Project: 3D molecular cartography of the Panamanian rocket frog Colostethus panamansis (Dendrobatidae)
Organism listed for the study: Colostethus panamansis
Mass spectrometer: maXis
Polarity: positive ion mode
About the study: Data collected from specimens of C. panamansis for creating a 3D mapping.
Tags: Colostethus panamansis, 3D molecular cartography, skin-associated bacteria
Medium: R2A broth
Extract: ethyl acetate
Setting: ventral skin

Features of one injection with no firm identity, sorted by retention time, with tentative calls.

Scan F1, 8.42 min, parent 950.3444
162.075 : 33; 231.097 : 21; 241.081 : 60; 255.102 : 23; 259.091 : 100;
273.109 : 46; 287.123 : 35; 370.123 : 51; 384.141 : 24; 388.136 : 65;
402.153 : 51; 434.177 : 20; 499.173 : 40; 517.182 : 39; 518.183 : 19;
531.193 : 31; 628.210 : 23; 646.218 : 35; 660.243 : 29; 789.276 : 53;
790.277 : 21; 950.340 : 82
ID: No confident formula. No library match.

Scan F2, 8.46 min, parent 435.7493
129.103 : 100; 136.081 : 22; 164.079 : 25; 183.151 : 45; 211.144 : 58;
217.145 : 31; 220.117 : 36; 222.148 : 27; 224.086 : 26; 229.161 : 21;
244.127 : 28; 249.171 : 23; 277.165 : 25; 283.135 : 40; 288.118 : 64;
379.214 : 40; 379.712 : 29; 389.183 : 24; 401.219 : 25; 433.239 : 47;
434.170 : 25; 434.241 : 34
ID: No confident formula. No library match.

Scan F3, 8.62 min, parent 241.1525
95.061 : 6 C5H7N2+; 97.038 : 4; 101.072 : 4; 109.074 : 8; 129.065 : 18 C5H9N2O2+;
139.076 : 5 C8H11O2+; 141.065 : 18 C6H9N2O2+; 150.042 : 4; 151.123 : 32 C9H15N2+; 155.070 : 7 C8H11O3+;
167.156 : 5 C10H19N2+; 169.137 : 7; 177.136 : 4; 181.075 : 6; 195.146 : 11;
196.068 : 4; 197.129 : 100 C10H17N2O2+; 198.135 : 8; 223.154 : 4; 225.104 : 4;
225.114 : 5; 241.149 : 7
ID: Ion C12H21N2O3+, likely [M+H]+ of C12H20N2O3; structure open. A better scan would help confirm this. Estimated probability 0.71.

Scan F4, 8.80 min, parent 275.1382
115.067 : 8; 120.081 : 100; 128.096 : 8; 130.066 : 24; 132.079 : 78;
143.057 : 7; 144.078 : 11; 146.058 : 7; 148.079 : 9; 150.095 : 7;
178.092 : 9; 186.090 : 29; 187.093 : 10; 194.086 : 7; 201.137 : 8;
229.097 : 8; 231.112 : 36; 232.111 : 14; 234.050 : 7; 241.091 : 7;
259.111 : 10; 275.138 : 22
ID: Ranked ion formulas (unconfirmed): C15H19N2O3+ 0.62. If right, neutral C15H18N2O3, [M+H]+. Assuming C15H19N2O3+: fragments: 259.111 C14H15N2O3+, 231.112 C13H15N2O2+, 229.097 C13H13N2O2+, 201.137 C13H17N2+, 186.090 C12H12NO+, 132.079 C9H10N+, 130.066 C9H8N+, 120.081 C8H10N+. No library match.

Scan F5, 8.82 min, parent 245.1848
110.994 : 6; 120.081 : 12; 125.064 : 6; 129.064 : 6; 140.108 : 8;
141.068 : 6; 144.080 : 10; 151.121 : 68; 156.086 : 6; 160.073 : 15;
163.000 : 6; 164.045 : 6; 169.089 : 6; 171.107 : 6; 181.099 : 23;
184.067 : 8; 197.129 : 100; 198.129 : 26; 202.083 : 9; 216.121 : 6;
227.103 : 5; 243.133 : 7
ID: Ranked ion formulas (unconfirmed): C12H25N2O3+ 0.16. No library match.

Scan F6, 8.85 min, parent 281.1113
103.050 : 16 C3H7N2O2+; 107.047 : 5 C2H7N2O3+; 120.080 : 100 C8H10N+; 121.083 : 8; 123.990 : 4;
130.067 : 6; 131.054 : 4; 136.080 : 7; 137.066 : 5; 146.058 : 4;
166.089 : 6; 170.043 : 4; 172.071 : 6; 189.105 : 13; 191.092 : 5;
209.052 : 6; 217.133 : 4; 218.079 : 8 C12H12NO3+; 235.107 : 12 C12H15N2O3+; 236.093 : 11 C12H14NO4+;
262.073 : 4; 279.099 : 5
ID: Ion C13H17N2O5+, likely [M+H]+ of C13H16N2O5; structure open. Likely class: Carboxylic acids and derivatives. Estimated probability 0.83.

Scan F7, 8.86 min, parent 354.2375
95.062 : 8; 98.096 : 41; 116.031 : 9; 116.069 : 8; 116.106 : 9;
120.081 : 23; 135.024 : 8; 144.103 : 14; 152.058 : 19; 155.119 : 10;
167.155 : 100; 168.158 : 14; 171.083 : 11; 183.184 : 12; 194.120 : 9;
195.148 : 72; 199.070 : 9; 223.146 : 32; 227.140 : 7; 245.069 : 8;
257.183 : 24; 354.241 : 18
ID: By mass alone: 116.069 C5H10NO2+, 98.096 C6H12N+, 95.062 C5H7N2+. Ranked ion formulas (unconfirmed): C18H32N3O4+ 0.13. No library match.

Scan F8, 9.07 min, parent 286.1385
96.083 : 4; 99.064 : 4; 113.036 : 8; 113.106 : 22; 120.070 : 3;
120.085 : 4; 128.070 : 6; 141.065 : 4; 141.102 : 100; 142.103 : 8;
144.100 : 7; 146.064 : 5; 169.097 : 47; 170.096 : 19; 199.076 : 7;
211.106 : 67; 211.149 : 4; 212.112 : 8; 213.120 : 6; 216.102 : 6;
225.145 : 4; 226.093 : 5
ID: Mass differences fit C2H5NO2 to 211.106. By mass alone: 113.106 C6H13N2+. No confident formula. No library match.

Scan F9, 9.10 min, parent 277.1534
104.056 : 6; 107.049 : 28 C7H7O+; 114.092 : 10 C6H12NO+; 117.072 : 9; 118.062 : 5;
119.049 : 30 C8H7O+; 120.053 : 8; 121.063 : 10 C8H9O+; 135.068 : 8; 136.076 : 100 C8H10NO+;
137.077 : 12; 148.076 : 9 C9H10NO+; 162.100 : 4; 168.083 : 6; 171.113 : 20 C8H15N2O2+;
172.112 : 7 C12H14N+; 185.109 : 19 C12H13N2+; 186.110 : 6; 204.138 : 27 C13H18NO+; 213.082 : 5;
231.108 : 16; 232.125 : 11
ID: [M+H]+ of C15H20N2O3; probably Cyclo(Tyr-Leu), CC(C)CC1NC(=O)C(Cc2ccc(O)cc2)NC1=O or a near isomer. Likely class: Carboxylic acids and derivatives. Estimated probability 0.71.
Possible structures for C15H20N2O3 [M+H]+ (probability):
Cyclo(Tyr-Leu), CC(C)CC1NC(=O)C(Cc2ccc(O)cc2)NC1=O, p=0.28
CCC(C)C1NC(=O)C(Cc2ccc(O)cc2)NC1=O, p=0.16
something else, p=0.56

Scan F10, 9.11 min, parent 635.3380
126.055 : 3; 136.061 : 3; 181.097 : 3; 197.093 : 3; 199.105 : 3;
202.084 : 3; 209.090 : 7; 211.138 : 5 C6H19N4O4+; 212.145 : 2; 217.117 : 40;
218.119 : 6; 233.092 : 2; 268.167 : 3; 294.177 : 3; 296.161 : 11 C14H22N3O4+;
314.171 : 100; 315.172 : 11; 316.177 : 4; 362.170 : 2; 391.233 : 7;
419.227 : 8; 427.255 : 4
ID: Ion C30H47N6O9+, likely [M+H]+ of C30H46N6O9; structure open. Estimated probability 0.90.
Possible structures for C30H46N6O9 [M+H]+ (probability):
CC(C)CC(NC(=O)C1CCCN1C(=O)C1CCC(=O)N1)C(=O)N1CCCC1C(=O)N1CCCC1C(=O)NC(C(=O)O)C(C)O (in silico), p=0.13
CCC(C)C(NC(=O)C1CCCN1C(=O)C1CCC(=O)N1)C(=O)N1CCCC1C(=O)N1CCCC1C(=O)NC(C(=O)O)C(C)O (in silico), p=0.03
something else, p=0.84

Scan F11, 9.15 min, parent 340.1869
102.001 : 3; 116.070 : 19 C5H10NO2+; 129.068 : 3; 136.063 : 9; 137.018 : 3;
137.070 : 3; 159.091 : 3; 168.083 : 4; 170.045 : 4; 181.097 : 100 C9H13N2O2+;
182.099 : 7; 183.130 : 3; 191.076 : 4; 197.129 : 12 C10H17N2O2+; 198.132 : 5;
209.089 : 33; 210.104 : 3; 229.156 : 13 C11H21N2O3+; 276.162 : 4; 278.119 : 3;
294.132 : 3; 294.217 : 3
ID: Tentative composition C16H26N3O5+. Estimated probability 0.58.

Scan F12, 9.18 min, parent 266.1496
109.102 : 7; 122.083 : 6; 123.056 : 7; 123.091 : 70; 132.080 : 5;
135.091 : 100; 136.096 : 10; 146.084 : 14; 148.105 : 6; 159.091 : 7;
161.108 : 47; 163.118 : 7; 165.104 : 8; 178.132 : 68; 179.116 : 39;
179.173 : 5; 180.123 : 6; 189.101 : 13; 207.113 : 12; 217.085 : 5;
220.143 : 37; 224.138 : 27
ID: Mass differences fit C2H2O to 224.138, CH2O2 to 220.143. Ranked ion formulas (unconfirmed): C13H20N3O3+ 0.86. If right, neutral C13H19N3O3, [M+H]+. Assuming C13H20N3O3+: fragments: 224.138 C11H18N3O2+, 220.143 C12H18N3O+, 207.113 C11H15N2O2+, 189.101 C11H13N2O+, 179.116 C10H15N2O+, 165.104 C9H13N2O+, 161.108 C10H13N2+, 159.091 C10H11N2+, 135.091 C8H11N2+, 132.080 C9H10N+, 123.091 C7H11N2+, 123.056 C6H7N2O+, 109.102 C8H13+. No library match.

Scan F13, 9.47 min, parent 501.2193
102.054 : 26 C4H8NO2+; 116.070 : 10 C5H10NO2+; 129.067 : 11 C5H9N2O2+; 130.047 : 18; 141.064 : 13 C6H9N2O2+;
142.073 : 9; 148.060 : 44 C5H10NO4+; 170.060 : 8 C11H8NO+; 197.128 : 100 C10H17N2O2+; 198.128 : 9 C14H16N+;
225.122 : 26 C11H17N2O3+; 241.080 : 60; 243.087 : 13; 254.094 : 18; 259.095 : 57;
260.096 : 8; 277.099 : 9 C5H17N4O9+; 279.126 : 9; 280.160 : 12; 316.843 : 9;
325.133 : 8 C10H21N4O8+; 354.178 : 12
ID: Ion C21H33N4O10+, likely [M+H]+ of C21H32N4O10; structure open. Likely class: Polypeptides. Estimated probability 0.82.
Possible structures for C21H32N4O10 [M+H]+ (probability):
CC(C)CC(NC(=O)C1CCC(=O)N1)C(=O)NC(CCC(=O)O)C(=O)NC(CCC(=O)O)C(=O)O (in silico), p=0.08
CCC(C)C(NC(=O)C1CCC(=O)N1)C(=O)NC(CCC(=O)O)C(=O)NC(CCC(=O)O)C(=O)O (in silico), p=0.07
something else, p=0.85

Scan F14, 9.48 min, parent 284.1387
102.091 : 7 C5H12NO+; 107.048 : 4 C7H7O+; 125.073 : 7; 130.065 : 100 C9H8N+; 131.066 : 6;
137.024 : 14; 140.066 : 3; 155.064 : 4; 156.101 : 4; 158.107 : 4;
160.020 : 3; 166.055 : 3; 170.060 : 13 C11H8NO+; 181.160 : 3; 183.065 : 3;
191.107 : 3; 209.042 : 3; 219.110 : 4; 221.049 : 4; 227.128 : 3;
239.093 : 3; 266.954 : 3
ID: Tentatively cyclo(L-Trp-L-Pro), O=C1NC(Cc2c[nH]c3ccccc23)C(=O)N2CCCC12 or a related isomer (C16H17N3O2, [M+H]+). Estimated probability 0.55.
Possible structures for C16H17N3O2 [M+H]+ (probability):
cyclo(L-Trp-L-Pro), O=C1NC(Cc2c[nH]c3ccccc23)C(=O)N2CCCC12, p=0.34
something else, p=0.66

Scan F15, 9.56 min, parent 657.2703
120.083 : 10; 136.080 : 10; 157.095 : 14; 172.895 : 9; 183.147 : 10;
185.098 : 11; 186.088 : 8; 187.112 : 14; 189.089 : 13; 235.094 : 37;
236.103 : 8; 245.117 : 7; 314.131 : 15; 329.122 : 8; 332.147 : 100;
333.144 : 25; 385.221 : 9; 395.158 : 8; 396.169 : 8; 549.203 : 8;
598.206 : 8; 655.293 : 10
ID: No confident formula. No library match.

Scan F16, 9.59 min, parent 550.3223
129.051 : 9; 180.063 : 8; 183.147 : 24; 197.123 : 16 C5H17N4O4+; 211.147 : 11;
225.098 : 6; 229.155 : 100 C11H21N2O3+; 230.161 : 14 C9H20N5O2+; 231.102 : 7 C14H15O3+; 239.139 : 8 C12H19N2O3+;
246.081 : 7 C7H12N5O5+; 252.058 : 8; 278.067 : 7; 279.130 : 13 C9H19N4O6+; 283.946 : 9;
294.180 : 6; 295.161 : 29 C10H23N4O6+; 322.176 : 28; 326.204 : 81 C11H28N5O6+; 327.211 : 24;
336.117 : 6 C15H18N3O6+; 463.067 : 6
ID: Ion C27H44N5O7+, likely [M+H]+ of C27H43N5O7; structure open. A better scan would help confirm this. Estimated probability 0.84.

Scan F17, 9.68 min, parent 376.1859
114.052 : 8; 115.078 : 9; 120.079 : 100 C8H10N+; 132.101 : 11 C6H14NO2+; 135.080 : 54 C9H11O+;
138.086 : 8 C3H12N3O3+; 144.073 : 9; 166.084 : 22; 167.090 : 10; 177.086 : 8 C6H13N2O4+;
178.001 : 8; 183.113 : 84 C9H15N2O2+; 184.049 : 9 C10H6N3O+; 207.108 : 8; 209.117 : 26 C12H17O3+;
211.112 : 13 C15H15O+; 229.123 : 11 C15H17O2+; 239.128 : 10 C13H19O4+; 257.936 : 9; 265.138 : 8;
318.148 : 9 C16H20N3O4+; 332.097 : 9
ID: Tentative composition C19H26N3O5+. Estimated probability 0.58.

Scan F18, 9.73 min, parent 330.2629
98.061 : 18 C5H8NO+; 105.038 : 4; 110.069 : 5; 126.085 : 5; 130.047 : 5;
144.065 : 4; 171.022 : 3; 184.207 : 15 C12H26N+; 186.010 : 3; 187.147 : 3;
217.099 : 3; 224.057 : 4; 252.231 : 18 C16H30NO+; 253.230 : 8; 270.241 : 100 C16H32NO2+;
270.279 : 8; 271.242 : 20; 272.190 : 4; 312.316 : 4; 313.252 : 4;
328.330 : 3; 330.268 : 21 C18H36NO4+ (precursor)
ID: Ion C18H36NO4+, likely [M+H]+ of C18H35NO4; structure open. Estimated probability 0.76.

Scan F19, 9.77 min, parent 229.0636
99.057 : 6 C4H7N2O+; 108.045 : 17 C6H6NO+; 114.097 : 5; 125.073 : 2; 126.049 : 2;
126.090 : 2; 131.013 : 3; 140.050 : 3; 154.154 : 3; 158.027 : 31 C6H8NO2S+;
170.023 : 3; 181.171 : 2; 182.103 : 3; 183.087 : 3; 184.043 : 2;
186.058 : 4 C8H12NO2S+; 187.063 : 2; 199.032 : 3; 200.967 : 3; 212.038 : 100 C9H10NO3S+;
213.042 : 6; 214.028 : 5
ID: Ion C9H13N2O3S+, likely [M+H]+ of C9H12N2O3S; structure open. Estimated probability 0.89.

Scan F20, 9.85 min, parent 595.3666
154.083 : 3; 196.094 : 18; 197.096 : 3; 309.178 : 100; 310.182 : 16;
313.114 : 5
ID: Tentative composition C28H52N4NaO8+. Estimated probability 0.61.

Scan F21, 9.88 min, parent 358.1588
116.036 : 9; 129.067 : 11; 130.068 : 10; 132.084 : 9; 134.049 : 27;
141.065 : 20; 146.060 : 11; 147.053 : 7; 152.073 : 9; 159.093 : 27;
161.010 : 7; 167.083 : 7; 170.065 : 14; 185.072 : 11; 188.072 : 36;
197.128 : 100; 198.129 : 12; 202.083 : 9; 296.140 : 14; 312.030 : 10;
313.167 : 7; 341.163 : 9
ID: Ranked ion formulas (unconfirmed): C19H24N3O2S+ 0.47. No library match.

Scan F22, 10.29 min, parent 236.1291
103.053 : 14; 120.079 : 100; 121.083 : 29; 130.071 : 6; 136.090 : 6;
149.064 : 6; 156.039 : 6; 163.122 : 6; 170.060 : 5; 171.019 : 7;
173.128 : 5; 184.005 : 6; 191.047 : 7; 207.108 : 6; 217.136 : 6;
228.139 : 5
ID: Ranked ion formulas (unconfirmed): C13H18NO3+ 0.64. If right, neutral C13H17NO3, [M+H]+. Assuming C13H18NO3+: fragments: 170.060 C11H8NO+, 120.079 C8H10N+, 103.053 C8H7+. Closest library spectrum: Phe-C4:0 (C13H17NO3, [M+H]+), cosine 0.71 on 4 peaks; too weak to name it.
